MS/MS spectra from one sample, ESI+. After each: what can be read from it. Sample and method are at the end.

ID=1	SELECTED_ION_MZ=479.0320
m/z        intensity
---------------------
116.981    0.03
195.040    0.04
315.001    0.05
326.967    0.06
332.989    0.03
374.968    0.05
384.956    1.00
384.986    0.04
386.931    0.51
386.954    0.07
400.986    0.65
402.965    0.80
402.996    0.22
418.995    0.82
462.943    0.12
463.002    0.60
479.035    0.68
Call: Reads as inorganic or metal-containing ion. Confidence 0.65. Elutes at 2.7 min.

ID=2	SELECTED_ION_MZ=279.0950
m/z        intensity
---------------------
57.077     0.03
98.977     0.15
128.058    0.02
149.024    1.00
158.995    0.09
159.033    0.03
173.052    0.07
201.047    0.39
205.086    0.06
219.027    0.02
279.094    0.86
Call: Ion formula C18H16OP+; adduct and structure open. Elutes at 2.8 min.

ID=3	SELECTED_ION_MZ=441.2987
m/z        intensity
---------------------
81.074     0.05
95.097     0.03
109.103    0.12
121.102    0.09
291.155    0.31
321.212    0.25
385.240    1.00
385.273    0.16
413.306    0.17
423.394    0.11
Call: Best ion formula, uncertain: C26H42NaO4+. Elutes at 3.0 min.

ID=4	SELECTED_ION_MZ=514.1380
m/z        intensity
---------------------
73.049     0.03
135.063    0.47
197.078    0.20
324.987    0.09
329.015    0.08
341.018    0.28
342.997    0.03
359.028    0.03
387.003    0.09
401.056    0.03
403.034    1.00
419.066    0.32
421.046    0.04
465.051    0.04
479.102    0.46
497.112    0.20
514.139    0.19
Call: Neutral losses: NH3 to 497.112, H2O + NH3 to 479.102. Elutes at 3.1 min.

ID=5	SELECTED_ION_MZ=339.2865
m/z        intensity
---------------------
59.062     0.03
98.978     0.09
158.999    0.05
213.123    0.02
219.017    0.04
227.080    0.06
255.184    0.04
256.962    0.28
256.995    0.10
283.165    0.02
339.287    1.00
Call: Ion formula C19H40NaO3+; adduct and structure open. This ion alone may not settle the call. Elutes at 3.3 min.

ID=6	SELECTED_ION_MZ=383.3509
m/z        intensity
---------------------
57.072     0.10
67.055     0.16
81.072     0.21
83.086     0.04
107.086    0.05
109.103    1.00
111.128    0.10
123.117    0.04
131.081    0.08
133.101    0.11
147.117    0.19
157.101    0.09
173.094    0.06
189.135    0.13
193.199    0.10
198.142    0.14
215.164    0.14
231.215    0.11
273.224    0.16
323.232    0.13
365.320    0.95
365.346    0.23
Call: Best ion formula, uncertain: C24H47O3+. This scan alone may not settle the call. Elutes at 3.6 min.

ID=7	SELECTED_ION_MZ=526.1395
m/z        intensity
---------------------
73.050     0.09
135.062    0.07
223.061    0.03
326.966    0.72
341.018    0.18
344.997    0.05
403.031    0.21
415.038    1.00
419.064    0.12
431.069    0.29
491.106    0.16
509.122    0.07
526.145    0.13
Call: Reads as siloxane background ion. Confidence 0.95. Elutes at 3.6 min.

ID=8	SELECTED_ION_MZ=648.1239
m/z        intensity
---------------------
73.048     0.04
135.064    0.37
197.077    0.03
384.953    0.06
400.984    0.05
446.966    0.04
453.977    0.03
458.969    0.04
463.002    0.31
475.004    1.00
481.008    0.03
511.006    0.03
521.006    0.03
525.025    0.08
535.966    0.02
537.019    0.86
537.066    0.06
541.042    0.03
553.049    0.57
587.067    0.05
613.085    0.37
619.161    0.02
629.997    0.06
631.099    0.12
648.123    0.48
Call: Neutral losses: NH3 to 631.099, H2O + NH3 to 613.085. Elutes at 3.6 min.

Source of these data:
Source given for the study: Homo sapiens/Rattus norvegicus
This injection: method: QTOF positive mode
Project: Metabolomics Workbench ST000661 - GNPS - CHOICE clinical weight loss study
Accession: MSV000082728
